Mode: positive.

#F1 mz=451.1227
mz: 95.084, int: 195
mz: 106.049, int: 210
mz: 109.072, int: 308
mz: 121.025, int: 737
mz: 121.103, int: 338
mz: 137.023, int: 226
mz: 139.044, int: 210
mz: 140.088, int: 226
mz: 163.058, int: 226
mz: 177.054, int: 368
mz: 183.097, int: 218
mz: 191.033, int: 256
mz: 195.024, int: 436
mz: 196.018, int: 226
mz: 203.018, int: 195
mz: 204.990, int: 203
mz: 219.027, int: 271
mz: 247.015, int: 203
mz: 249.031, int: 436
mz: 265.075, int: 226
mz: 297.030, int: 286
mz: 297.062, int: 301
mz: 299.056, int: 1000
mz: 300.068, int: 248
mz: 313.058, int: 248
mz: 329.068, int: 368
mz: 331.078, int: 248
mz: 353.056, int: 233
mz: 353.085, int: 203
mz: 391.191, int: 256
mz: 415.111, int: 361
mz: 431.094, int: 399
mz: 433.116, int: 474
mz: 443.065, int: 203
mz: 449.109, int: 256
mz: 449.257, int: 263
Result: Ion formula probably C21H23O11+. A better scan would help confirm this. Eluted at 111 s.

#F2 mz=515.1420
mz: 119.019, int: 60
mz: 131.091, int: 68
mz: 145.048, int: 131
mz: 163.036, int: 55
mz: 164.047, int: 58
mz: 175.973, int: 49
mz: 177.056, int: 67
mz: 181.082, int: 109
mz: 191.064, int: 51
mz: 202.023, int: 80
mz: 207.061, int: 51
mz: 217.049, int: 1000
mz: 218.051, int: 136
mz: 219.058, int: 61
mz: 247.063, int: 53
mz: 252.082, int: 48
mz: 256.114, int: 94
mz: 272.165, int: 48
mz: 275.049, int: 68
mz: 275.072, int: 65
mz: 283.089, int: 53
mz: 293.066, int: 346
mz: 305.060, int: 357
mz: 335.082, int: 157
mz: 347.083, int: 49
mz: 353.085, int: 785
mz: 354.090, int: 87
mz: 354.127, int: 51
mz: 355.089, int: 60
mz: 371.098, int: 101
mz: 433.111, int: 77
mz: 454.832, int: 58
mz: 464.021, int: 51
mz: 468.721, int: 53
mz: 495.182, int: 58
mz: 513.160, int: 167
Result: The ion is C22H27O14+. A better scan would help confirm this. Eluted at 111 s.
Peak formulas, by exact mass: 145.048: C6H9O4+; 217.049: C12H9O4+; 247.063: C6H15O10+; 275.072: C18H11O3+; 293.066: C14H13O7+; 335.082: C9H19O13+; 347.083: C10H19O13+; 353.085: C16H17O9+; 371.098: C16H19O10+; 433.111: C21H21O10+

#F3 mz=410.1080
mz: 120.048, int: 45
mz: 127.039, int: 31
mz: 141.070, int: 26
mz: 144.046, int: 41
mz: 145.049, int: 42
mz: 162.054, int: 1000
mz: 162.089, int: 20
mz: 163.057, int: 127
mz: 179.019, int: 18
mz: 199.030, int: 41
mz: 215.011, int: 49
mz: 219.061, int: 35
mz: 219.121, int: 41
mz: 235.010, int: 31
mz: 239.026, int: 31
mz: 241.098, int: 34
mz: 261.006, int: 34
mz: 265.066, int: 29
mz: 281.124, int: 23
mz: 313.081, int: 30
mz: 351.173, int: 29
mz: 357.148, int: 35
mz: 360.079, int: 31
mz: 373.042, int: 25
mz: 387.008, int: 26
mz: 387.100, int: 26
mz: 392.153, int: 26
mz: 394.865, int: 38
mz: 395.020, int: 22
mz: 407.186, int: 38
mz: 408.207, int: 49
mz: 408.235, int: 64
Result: C18H20NO10+; most likely C18H19NO10 as [M+H]+. No structure assigned. A better scan would help confirm this. Eluted at 112 s.
Peak formulas, by exact mass: 145.049: C6H9O4+; 162.054: C9H8NO2+

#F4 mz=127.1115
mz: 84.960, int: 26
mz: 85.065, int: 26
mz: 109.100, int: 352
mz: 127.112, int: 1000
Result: C8H15O+; most likely C8H14O as [M+H]+. No structure assigned. Eluted at 116 s.
Peak formulas, by exact mass: 85.065: C5H9O+; 109.100: C8H13+; 127.112: C8H15O+ precursor

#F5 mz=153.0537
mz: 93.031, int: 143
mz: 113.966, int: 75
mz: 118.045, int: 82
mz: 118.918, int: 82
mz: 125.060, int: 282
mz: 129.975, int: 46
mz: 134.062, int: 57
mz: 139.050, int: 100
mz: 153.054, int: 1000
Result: C8H9O3+; most likely C8H8O3 as [M+H]+. No structure assigned. Eluted at 116 s.

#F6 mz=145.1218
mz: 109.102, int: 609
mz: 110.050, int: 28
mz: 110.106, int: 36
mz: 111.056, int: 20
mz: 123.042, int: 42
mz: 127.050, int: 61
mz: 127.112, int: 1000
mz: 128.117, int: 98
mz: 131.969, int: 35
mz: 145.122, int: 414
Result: C8H17O2+; most likely C8H16O2 as [M+H]+. No structure assigned. Eluted at 117 s.
Ranked candidates for C8H16O2 [M+H]+: 13% Tetrahydro-2,5-dimethyl-2H-pyranmethanol, CC1CCC(C)(CO)OC1; 87% not listed
Peak formulas, by exact mass: 109.102: C8H13+; 127.112: C8H15O+; 145.122: C8H17O2+ precursor

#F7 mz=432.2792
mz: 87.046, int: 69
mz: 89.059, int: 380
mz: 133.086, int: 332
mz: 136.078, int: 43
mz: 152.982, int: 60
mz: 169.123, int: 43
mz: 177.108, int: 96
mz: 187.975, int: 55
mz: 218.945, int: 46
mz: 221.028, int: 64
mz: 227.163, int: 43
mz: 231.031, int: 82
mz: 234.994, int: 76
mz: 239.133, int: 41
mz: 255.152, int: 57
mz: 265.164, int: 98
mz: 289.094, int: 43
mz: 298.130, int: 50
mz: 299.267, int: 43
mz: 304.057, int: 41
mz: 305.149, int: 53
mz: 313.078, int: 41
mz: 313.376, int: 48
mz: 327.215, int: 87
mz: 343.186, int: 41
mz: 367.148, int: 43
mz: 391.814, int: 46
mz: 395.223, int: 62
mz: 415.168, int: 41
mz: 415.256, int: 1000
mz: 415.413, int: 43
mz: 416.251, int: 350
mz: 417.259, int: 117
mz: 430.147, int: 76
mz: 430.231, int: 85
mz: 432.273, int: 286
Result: Ion formula probably C18H42NO10+. A better scan would help confirm this. Eluted at 117 s.
Peak formulas, by exact mass: 89.059: C4H9O2+; 133.086: C6H13O3+; 227.163: C13H23O3+; 415.256: C18H39O10+; 416.251: C17H38NO10+

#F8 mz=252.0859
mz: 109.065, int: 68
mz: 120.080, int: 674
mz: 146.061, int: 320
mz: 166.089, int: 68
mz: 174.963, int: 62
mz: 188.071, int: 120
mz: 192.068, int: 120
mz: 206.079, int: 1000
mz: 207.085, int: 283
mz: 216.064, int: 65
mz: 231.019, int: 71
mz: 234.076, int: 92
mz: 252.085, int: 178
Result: [M+H]+ of C12H13NO5, probably n-carboxyacetyl-d-phenylalanine, O=C(O)CC(=O)NC(Cc1ccccc1)C(=O)O. Likely class: Carboxylic acids and derivatives. Eluted at 119 s.
Ranked candidates for C12H13NO5 [M+H]+: 73% n-carboxyacetyl-d-phenylalanine, O=C(O)CC(=O)NC(Cc1ccccc1)C(=O)O; 27% not listed
Peak formulas, by exact mass: 109.065: C7H9O+; 120.080: C8H10N+ phenylalanine immonium; 188.071: C11H10NO2+; 206.079: C11H12NO3+; 216.064: C12H10NO3+; 234.076: C12H12NO4+; 252.085: C12H14NO5+ precursor

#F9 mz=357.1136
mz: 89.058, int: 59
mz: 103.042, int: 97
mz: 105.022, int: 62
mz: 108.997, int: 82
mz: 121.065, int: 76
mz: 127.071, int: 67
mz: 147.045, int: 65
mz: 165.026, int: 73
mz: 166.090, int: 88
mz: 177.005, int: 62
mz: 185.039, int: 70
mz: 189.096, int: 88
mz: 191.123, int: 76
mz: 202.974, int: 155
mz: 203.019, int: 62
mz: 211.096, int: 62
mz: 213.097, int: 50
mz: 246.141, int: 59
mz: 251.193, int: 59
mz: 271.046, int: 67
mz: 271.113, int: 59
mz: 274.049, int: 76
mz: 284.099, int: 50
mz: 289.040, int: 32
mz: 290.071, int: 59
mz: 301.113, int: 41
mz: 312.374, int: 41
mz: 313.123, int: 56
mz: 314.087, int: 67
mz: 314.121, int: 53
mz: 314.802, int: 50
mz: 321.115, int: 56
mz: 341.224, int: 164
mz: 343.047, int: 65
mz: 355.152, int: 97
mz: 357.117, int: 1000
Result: Ion formula probably C14H22NaO9+. Another ion of the same compound would help confirm this. Eluted at 121 s.

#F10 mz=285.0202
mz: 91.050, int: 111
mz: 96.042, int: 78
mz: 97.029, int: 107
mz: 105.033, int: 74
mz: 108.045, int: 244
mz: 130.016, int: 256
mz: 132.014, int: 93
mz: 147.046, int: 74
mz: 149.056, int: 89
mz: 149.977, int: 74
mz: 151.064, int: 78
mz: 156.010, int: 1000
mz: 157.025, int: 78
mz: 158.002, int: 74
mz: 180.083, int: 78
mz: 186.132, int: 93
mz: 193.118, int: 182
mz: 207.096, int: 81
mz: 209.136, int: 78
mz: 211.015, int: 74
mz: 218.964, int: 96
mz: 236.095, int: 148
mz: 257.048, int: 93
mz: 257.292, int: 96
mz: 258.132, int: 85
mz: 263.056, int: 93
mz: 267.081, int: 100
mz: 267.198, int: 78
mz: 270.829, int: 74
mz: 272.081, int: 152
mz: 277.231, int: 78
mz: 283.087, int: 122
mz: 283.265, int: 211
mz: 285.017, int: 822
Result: Tentatively Sulfaclozine, Nc1ccc(S(=O)(=O)Nc2cncc(Cl)n2)cc1 (C10H9ClN4O2S, [M+H]+). Likely class: Benzene and substituted derivatives. Eluted at 123 s.
Ranked candidates for C10H9ClN4O2S [M+H]+: 56% Sulfaclozine, Nc1ccc(S(=O)(=O)Nc2cncc(Cl)n2)cc1; 36% Sulfachloropyridazine, Nc1ccc(S(=O)(=O)Nc2ccc(Cl)nn2)cc1; 8% not listed
Peak formulas, by exact mass: 91.050: C2H7N2O2+; 97.029: C5H5O2+; 105.033: C7H5O+; 108.045: C6H6NO+; 130.016: C4H5ClN3+; 149.977: C4H5ClNOS+; 156.010: C6H6NO2S+; 158.002: C4H4N3O2S+; 285.017: C10H10ClN4O2S+ precursor

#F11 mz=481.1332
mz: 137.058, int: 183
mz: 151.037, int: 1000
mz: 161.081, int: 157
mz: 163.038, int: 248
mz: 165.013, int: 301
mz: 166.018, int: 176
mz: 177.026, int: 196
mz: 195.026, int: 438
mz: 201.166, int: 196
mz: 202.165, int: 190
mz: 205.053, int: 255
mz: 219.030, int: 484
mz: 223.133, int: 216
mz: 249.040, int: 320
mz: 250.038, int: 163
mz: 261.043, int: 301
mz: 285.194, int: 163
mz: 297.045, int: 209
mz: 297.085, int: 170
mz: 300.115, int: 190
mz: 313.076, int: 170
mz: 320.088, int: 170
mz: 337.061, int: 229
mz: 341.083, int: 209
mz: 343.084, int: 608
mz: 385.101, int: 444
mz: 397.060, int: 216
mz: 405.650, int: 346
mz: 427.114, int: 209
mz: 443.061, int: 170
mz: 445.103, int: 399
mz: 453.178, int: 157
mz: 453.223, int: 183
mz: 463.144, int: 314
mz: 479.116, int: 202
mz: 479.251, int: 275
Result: Ion formula probably C22H25O12+. Another ion of the same compound would help confirm this. Eluted at 125 s.

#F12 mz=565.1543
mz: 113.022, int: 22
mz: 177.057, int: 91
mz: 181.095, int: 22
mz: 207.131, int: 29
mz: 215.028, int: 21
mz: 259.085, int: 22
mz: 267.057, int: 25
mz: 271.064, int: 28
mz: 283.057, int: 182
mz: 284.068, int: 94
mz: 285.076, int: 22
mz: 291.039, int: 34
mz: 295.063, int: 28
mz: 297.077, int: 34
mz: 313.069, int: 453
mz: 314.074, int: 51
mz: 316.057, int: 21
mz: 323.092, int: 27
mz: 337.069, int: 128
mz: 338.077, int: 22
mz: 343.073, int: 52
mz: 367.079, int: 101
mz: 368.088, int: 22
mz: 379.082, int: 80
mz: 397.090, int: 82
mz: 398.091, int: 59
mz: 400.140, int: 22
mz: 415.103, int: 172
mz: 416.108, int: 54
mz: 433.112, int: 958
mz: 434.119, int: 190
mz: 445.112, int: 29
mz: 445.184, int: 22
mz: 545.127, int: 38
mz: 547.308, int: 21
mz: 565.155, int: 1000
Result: [M+H]+ of C26H28O14; a weak lead is O=c1cc(-c2ccc(O)cc2)oc2c(C3OC(CO)C(O)C(O)C3OC3OC(CO)C(O)C3O)c(O)cc(O)c12 or something close to it. Likely class: Flavonoids. Eluted at 127 s.
Ranked candidates for C26H28O14 [M+H]+: 10% Isovitexin 2''-O-arabinoside, O=c1cc(-c2ccc(O)cc2)oc2cc(O)c(C3OC(CO)C(O)C(O)C3OC3OCC(O)C(O)C3O)c(O)c12; 6% O=c1cc(-c2ccc(O)cc2)oc2c(C3OC(CO)C(O)C(O)C3OC3OCC(O)C(O)C3O)c(O)cc(O)c12; 4% O=c1cc(-c2ccc(O)cc2)oc2c(C3OC(CO)C(O)C(O)C3OC3OC(CO)C(O)C3O)c(O)cc(O)c12; 80% not listed
Peak formulas, by exact mass: 283.057: C16H11O5+; 313.069: C17H13O6+; 337.069: C19H13O6+; 367.079: C20H15O7+; 397.090: C21H17O8+; 433.112: C21H21O10+; 565.155: C26H29O14+ precursor

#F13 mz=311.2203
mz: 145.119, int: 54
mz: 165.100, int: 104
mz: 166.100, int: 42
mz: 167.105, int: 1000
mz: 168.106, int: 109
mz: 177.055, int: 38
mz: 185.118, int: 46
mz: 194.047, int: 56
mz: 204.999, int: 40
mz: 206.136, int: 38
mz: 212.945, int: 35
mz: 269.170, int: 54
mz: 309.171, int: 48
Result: Ion formula probably C16H32NaO4+. A better scan would help confirm this. Eluted at 130 s.
Peak formulas, by exact mass: 185.118: C10H17O3+; 269.170: C13H26NaO4+

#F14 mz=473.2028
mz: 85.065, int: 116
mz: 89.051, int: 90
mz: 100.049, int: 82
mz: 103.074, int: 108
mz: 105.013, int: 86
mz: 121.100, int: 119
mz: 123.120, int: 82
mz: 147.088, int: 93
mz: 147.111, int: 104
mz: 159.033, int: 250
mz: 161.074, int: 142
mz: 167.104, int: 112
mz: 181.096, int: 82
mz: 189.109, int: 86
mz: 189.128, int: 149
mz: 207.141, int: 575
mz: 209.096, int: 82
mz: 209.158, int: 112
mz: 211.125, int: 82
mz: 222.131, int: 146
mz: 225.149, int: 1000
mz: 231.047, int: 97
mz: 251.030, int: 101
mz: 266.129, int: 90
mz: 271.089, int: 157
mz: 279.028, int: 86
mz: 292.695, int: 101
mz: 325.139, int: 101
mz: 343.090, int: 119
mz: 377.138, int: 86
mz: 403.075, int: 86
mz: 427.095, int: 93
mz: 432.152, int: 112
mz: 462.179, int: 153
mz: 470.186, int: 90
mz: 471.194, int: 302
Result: Ion formula probably C22H33O11+. A better scan would help confirm this. Some main peaks are unassigned, so the spectrum may be mixed. Eluted at 131 s.

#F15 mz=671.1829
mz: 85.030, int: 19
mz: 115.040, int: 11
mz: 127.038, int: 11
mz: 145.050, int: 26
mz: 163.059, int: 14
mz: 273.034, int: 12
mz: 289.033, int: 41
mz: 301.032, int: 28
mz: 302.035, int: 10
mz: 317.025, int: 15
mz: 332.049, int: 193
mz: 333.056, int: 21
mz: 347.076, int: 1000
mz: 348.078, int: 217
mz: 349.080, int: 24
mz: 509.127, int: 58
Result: C29H35O18+; most likely C29H34O18 as [M+H]+. No structure assigned. Likely class: Flavonoids. Eluted at 134 s.
Ranked candidates for C29H34O18 [M+H]+: 8% COc1cc(-c2oc3cc(O)c(OC)c(O)c3c(=O)c2OC2OC(COC3OC(CO)C(O)C(O)C3O)C(O)C(O)C2O)ccc1O; 3% Limocitrin 3-O-sophoroside, COc1cc(-c2oc3c(OC)c(O)cc(O)c3c(=O)c2OC2OC(CO)C(O)C(O)C2OC2OC(CO)C(O)C(O)C2O)ccc1O; 3% COc1cc(-c2oc3c(OC)c(O)cc(O)c3c(=O)c2OC2OC(COC3OC(CO)C(O)C(O)C3O)C(O)C(O)C2O)ccc1O (in silico); 86% not listed
Peak formulas, by exact mass: 289.033: C14H9O7+; 347.076: C17H15O8+; 509.127: C23H25O13+

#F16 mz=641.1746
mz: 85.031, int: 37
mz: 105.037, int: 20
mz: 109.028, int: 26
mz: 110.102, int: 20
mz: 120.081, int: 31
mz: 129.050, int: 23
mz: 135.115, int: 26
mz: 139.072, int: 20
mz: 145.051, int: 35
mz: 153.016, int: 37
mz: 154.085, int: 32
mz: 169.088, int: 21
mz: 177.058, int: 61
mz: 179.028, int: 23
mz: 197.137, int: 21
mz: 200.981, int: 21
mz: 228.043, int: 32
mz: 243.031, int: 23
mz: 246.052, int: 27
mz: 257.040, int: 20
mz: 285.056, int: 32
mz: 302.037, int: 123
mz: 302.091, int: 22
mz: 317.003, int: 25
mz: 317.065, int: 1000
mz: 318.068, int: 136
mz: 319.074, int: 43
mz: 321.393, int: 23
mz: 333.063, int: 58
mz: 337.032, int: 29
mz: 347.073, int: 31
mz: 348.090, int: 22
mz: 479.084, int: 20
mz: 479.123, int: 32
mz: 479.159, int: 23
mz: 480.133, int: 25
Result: [M+H]+ of C28H32O17; a weak lead is Isorhamnetin 3-sophoroside, COc1cc(-c2oc3cc(O)cc(O)c3c(=O)c2OC2OC(CO)C(O)C(O)C2OC2OC(CO)C(O)C(O)C2O)ccc1O or something close to it. Eluted at 137 s.
Ranked candidates for C28H32O17 [M+H]+: 18% Isorhamnetin 3-gentiobioside, COc1cc(-c2oc3cc(O)cc(O)c3c(=O)c2OC2OC(COC3OC(CO)C(O)C(O)C3O)C(O)C(O)C2O)ccc1O; 6% Isorhamnetin 3-sophoroside, COc1cc(-c2oc3cc(O)cc(O)c3c(=O)c2OC2OC(CO)C(O)C(O)C2OC2OC(CO)C(O)C(O)C2O)ccc1O; 76% not listed
Peak formulas, by exact mass: 317.065: C16H13O7+; 333.063: C9H17O13+

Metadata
Sample origin: Citrus sinensis
Mass spectrometer: maXis 4G
Material: leaf
Extract: ethanol (100%)
Title: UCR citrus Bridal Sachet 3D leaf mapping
